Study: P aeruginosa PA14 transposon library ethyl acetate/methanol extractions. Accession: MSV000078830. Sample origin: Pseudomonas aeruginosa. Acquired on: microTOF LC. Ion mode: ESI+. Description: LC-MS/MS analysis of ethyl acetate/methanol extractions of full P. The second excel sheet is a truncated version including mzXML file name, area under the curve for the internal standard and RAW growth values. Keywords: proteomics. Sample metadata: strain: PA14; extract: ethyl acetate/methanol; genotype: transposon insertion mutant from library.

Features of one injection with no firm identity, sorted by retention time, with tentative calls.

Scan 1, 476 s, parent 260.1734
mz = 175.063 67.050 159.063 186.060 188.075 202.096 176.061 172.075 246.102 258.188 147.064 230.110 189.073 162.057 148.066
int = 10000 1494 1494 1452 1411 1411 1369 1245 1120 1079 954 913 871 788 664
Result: Reads as calcium adduct ion (CaC15H26N+). A better scan would help confirm this. Confidence 0.58.

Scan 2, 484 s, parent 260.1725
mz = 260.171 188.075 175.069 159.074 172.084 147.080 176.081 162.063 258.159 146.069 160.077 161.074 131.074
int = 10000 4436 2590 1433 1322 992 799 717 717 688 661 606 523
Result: Reads as calcium adduct ion (CaC15H26N+). A better scan would help confirm this. Confidence 0.59.

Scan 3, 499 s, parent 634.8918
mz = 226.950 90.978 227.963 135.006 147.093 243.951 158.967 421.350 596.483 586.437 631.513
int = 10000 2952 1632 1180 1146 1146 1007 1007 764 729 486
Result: Reads as inorganic or metal-containing ion. Confidence 0.80.

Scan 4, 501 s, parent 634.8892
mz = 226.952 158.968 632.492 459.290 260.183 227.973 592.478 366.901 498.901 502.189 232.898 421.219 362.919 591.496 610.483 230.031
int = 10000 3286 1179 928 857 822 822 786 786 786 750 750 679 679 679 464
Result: Reads as inorganic or metal-containing ion. A better scan would help confirm this. Confidence 0.78.

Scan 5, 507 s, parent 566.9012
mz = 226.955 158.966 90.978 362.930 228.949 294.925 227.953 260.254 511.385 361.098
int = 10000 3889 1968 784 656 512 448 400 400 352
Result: Reads as inorganic or metal-containing ion. Confidence 0.80.

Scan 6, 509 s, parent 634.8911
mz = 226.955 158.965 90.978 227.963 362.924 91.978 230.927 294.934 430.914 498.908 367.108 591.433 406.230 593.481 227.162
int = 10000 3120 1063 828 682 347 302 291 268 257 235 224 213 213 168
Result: Reads as inorganic or metal-containing ion. Confidence 0.80.
